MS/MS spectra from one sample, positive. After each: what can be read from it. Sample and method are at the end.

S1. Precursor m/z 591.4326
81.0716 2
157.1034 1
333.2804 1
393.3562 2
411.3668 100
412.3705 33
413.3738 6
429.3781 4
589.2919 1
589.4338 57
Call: C35H59O7+; most likely C35H58O7 as [M+H]+. No structure assigned. A better scan would help confirm this. Eluted at 8.0 min.
Ranked candidates for C35H58O7 [M+H]+: CCC(CCC(C)C1CCC2C3C(=O)C=C4CC(OC5OC(CO)C(O)C(O)C5O)CCC4(C)C3CCC12C)C(C)C (0.34); something else (0.66)
Peak assignments: 411.3668: C29H47O+

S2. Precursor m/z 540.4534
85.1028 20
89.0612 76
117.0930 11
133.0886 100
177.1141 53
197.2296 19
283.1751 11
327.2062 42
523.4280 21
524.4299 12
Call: Ion formula probably C28H62NO8+. A better scan would help confirm this. Eluted at 7.9 min.
Peak assignments: 85.1028: C6H13+; 117.0930: C6H13O2+; 283.1751: C12H27O7+

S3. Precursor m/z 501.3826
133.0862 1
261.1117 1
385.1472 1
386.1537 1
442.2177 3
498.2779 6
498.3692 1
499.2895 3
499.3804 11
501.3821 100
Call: Ion formula probably C26H54NaO7+. Another ion of the same compound would help confirm this. Eluted at 8.1 min.

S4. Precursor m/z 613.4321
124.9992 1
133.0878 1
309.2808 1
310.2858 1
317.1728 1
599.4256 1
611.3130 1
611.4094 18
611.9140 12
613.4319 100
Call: Composition C32H62NaO9+; not identified further. Another ion of the same compound would help confirm this. Eluted at 8.6 min.

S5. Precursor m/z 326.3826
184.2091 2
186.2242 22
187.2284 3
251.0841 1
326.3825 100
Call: [M]+ of C22H48N; a weak lead is Didecyl-dimethylammonium, CCCCCCCCCC[N+](C)(C)CCCCCCCCCC or something close to it. A better scan would help confirm this. Eluted at 8.0 min.
Ranked candidates for C22H48N [M]+: Didecyl-dimethylammonium, CCCCCCCCCC[N+](C)(C)CCCCCCCCCC (0.63); something else (0.37)
Peak assignments: 186.2242: C12H28N+; 326.3825: precursor

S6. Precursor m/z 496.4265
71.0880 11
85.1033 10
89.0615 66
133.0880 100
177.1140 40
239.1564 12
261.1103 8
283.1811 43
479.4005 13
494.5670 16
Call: C26H58NO7+; most likely C26H54O7 as [M+NH4]+. No structure assigned. Eluted at 7.9 min.
Ranked candidates for C26H54O7 [M+NH4]+: 3,6,9,12,15,18-Hexaoxadotriacontan-1-ol, CCCCCCCCCCCCCCOCCOCCOCCOCCOCCOCCO (0.30); CCCCCCCCCCCCC(C)OCCOCCOCCOCCOCCOCCO (in silico) (0.07); something else (0.63)
Peak assignments: 479.4005: C26H55O7+

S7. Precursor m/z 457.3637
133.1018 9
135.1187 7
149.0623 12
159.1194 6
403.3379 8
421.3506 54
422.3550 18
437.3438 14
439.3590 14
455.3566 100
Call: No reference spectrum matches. Tentative formulas, best first: C30H49O3+ (75% of fragment height). Low-mass fragments fit 135.1187 C10H15+. Eluted at 8.1 min.

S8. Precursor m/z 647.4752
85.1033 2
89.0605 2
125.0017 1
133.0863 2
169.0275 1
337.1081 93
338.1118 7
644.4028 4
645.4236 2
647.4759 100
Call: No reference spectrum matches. Tentative formulas, best first: C34H68N2O7P+ (78% of fragment height). Eluted at 8.4 min.

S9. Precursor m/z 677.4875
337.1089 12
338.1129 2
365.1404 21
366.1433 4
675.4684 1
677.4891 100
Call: Ion formula probably C34H70NaO11+. Another ion of the same compound would help confirm this. Eluted at 7.8 min.

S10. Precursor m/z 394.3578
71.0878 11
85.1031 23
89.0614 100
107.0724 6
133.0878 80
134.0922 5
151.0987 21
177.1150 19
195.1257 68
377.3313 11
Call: [M+NH4]+ of C21H44O5; a weak lead is 2-[2-[2-(2-tridecoxyethoxy)ethoxy]ethoxy]ethanol, CCCCCCCCCCCCCOCCOCCOCCOCCO or something close to it. Likely class: Organooxygen compounds. A better scan would help confirm this. Eluted at 7.7 min.
Ranked candidates for C21H44O5 [M+NH4]+: 2-[2-[2-(2-tridecoxyethoxy)ethoxy]ethoxy]ethanol, CCCCCCCCCCCCCOCCOCCOCCOCCO (0.53); something else (0.47)
Peak assignments: 85.1031: C6H13+; 377.3313: C21H45O5+

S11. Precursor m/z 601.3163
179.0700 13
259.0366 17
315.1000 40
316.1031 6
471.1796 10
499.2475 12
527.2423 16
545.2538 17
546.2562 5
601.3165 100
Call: C28H51NaO10P+; most likely C28H51O10P as [M+Na]+. No structure assigned. A better scan would help confirm this. Eluted at 8.3 min.
Peak assignments: 471.1796: C20H33NaO9P+; 527.2423: C24H41NaO9P+; 545.2538: C24H43NaO10P+; 601.3165: precursor

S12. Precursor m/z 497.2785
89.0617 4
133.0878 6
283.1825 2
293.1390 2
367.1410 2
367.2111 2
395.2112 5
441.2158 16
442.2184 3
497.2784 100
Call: Ion formula probably C24H42NaO9+. A better scan would help confirm this. Eluted at 7.7 min.

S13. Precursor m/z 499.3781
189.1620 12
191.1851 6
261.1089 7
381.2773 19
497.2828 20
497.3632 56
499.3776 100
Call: Ion formula probably C32H51O4+. A better scan would help confirm this. Eluted at 8.3 min.

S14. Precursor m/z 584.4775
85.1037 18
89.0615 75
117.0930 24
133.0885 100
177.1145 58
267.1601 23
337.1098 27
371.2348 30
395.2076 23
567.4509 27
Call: Ion formula probably C30H66NO9+. A better scan would help confirm this. Eluted at 8.1 min.
Peak assignments: 89.0615: C4H9O2+; 117.0930: C6H13O2+; 267.1601: C15H23O4+; 567.4509: C30H63O9+

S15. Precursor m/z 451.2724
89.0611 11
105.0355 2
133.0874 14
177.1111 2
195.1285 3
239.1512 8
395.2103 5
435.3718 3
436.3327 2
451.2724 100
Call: Ion formula probably C23H40NaO7+. Another ion of the same compound would help confirm this. Eluted at 7.9 min.
Peak assignments: 89.0611: C4H9O2+; 105.0355: C7H5O+; 133.0874: C6H13O3+; 177.1111: C8H17O4+; 239.1512: C10H23O6+; 451.2724: precursor

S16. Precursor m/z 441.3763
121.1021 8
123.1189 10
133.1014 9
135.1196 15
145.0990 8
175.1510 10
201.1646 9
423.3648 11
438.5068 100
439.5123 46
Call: Composition C30H49O2+; not identified further. A better scan would help confirm this. Some main peaks are unassigned, so the spectrum may be mixed. Eluted at 8.4 min.

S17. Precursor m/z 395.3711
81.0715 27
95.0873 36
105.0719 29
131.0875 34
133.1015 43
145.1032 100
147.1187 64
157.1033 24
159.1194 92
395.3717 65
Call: C29H47+; most likely C29H50O2 as [M+H-2H2O]+. No structure assigned. Likely class: Steroids and steroid derivatives. Eluted at 7.8 min.
Peak assignments: 81.0715: C6H9+; 95.0873: C7H11+; 105.0719: C8H9+; 131.0875: C10H11+; 133.1015: C10H13+; 145.1032: C11H13+; 147.1187: C11H15+; 157.1033: C12H13+; 395.3717: precursor

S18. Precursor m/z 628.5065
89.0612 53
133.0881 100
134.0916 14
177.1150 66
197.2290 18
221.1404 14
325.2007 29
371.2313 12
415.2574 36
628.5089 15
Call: Ion formula probably C32H70NO10+. A better scan would help confirm this. Eluted at 8.0 min.
Peak assignments: 89.0612: C4H9O2+; 197.2290: C14H29+; 221.1404: C10H21O5+; 325.2007: C18H29O5+; 371.2313: C16H35O9+; 415.2574: C18H39O10+

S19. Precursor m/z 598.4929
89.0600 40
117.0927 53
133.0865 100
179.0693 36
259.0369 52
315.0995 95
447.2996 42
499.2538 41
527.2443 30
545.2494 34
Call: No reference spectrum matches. No formula scored well. Low-mass fragments fit 89.0600 C4H9O2+. Commonly read as 89.0600 (polyethylene glycol unit), though other structures fit. Eluted at 8.4 min.

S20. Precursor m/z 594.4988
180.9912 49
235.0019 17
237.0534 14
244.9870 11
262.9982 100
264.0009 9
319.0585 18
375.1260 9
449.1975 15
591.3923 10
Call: Ion formula probably C32H68NO8+. A better scan would help confirm this. Eluted at 8.2 min.

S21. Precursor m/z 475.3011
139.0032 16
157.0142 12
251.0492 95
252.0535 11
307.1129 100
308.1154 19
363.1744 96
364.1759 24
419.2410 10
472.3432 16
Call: C28H44O4P+; most likely C28H43O4P as [M+H]+. No structure assigned. Eluted at 8.2 min.

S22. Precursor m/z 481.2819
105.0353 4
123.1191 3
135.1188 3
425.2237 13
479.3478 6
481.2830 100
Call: Ion formula probably C32H37N2O2+. A better scan would help confirm this. Eluted at 8.3 min.
Ranked candidates for C32H36N2O2 [M+H]+: 4-[4-(4-butoxyanilino)phenyl]-N-(4-butoxyphenyl)aniline, CCCCOc1ccc(Nc2ccc(-c3ccc(Nc4ccc(OCCCC)cc4)cc3)cc2)cc1 (0.06); CCCCn1c2cc3c(=O)c4c(C)cc(C)cc4n(CCCC)c3cc2c(=O)c2c(C)cc(C)cc21 (0.05); 2,5,9-tributyl-12H-quinolino[2,3-b]acridine-7,14-dione, CCCCc1ccc2[nH]c3cc4c(=O)c5cc(CCCC)ccc5n(CCCC)c4cc3c(=O)c2c1 (0.03); something else (0.86)
Peak assignments: 105.0353: C7H5O+; 135.1188: C10H15+; 425.2237: C28H29N2O2+; 481.2830: precursor

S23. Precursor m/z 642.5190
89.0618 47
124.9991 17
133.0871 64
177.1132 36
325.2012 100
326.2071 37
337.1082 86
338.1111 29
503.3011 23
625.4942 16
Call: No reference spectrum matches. No formula scored well. Mass differences fit NH3 to 625.4942. Low-mass fragments fit 89.0618 C4H9O2+. Commonly read as 89.0618 (polyethylene glycol unit), though other structures fit. Eluted at 8.4 min.

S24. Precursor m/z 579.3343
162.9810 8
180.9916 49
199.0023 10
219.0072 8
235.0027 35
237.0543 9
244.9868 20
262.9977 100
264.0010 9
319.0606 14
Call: Ion formula probably C28H52O10P+. A better scan would help confirm this. Eluted at 8.3 min.

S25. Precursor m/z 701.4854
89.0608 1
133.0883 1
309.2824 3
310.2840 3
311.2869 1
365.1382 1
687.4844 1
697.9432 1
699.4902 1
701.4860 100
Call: Ion formula probably C36H70NaO11+. A better scan would help confirm this. Eluted at 8.5 min.

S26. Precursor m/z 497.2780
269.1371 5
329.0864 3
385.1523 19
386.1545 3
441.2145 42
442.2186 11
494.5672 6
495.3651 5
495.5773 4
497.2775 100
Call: Tentatively bis(2,4-ditert-butylphenyl) hydrogen phosphate, CC(C)(C)c1ccc(OP(=O)(O)Oc2ccc(C(C)(C)C)cc2C(C)(C)C)c(C(C)(C)C)c1 (C28H43O4P, [M+Na]+). Likely class: Organic phosphoric acids and derivatives. Another ion of the same compound would help confirm this. Eluted at 8.2 min.
Peak assignments: 385.1523: C20H27NaO4P+; 441.2145: C24H35NaO4P+; 497.2775: precursor

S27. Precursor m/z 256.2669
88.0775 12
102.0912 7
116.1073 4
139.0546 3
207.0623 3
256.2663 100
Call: C16H34NO+; most likely C16H33NO as [M+H]+. No structure assigned. A better scan would help confirm this. Eluted at 7.8 min.
Ranked candidates for C16H33NO [M+H]+: Palmitamide, CCCCCCCCCCCCCCCC(N)=O (0.33); N-tetradecylacetamide, CCCCCCCCCCCCCCNC(C)=O (0.03); something else (0.64)
Peak assignments: 88.0775: C4H10NO+; 102.0912: C5H12NO+; 116.1073: C6H14NO+; 256.2663: precursor

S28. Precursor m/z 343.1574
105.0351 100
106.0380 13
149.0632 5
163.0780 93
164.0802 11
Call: Composition C20H23O5+; not identified further. A better scan would help confirm this. Some main peaks are unassigned, so the spectrum may be mixed. Eluted at 8.2 min.

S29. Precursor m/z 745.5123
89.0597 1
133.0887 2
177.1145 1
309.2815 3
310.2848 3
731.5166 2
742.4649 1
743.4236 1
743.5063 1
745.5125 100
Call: C38H74NaO12+; most likely C38H74O12 as [M+Na]+. No structure assigned. Another ion of the same compound would help confirm this. Eluted at 8.5 min.
Peak assignments: 89.0597: C4H9O2+; 177.1145: C8H17O4+; 309.2815: C20H37O2+; 745.5125: precursor

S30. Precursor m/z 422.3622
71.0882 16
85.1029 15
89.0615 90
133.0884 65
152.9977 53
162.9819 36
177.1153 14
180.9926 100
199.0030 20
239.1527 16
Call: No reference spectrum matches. No formula scored well. Low-mass fragments fit 89.0615 C4H9O2+, 85.1029 C6H13+. Commonly read as 89.0615 (polyethylene glycol unit), though other structures fit. Eluted at 7.7 min.

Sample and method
Organism or sample type: Homo sapiens
MS platform: maXis
Preparation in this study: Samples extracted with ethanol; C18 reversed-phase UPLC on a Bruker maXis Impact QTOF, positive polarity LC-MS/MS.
Method: C18 RP-UPLC maXis Impact positive mode
Clinical group: healthy late preterm infant
Material: oral cavity swab
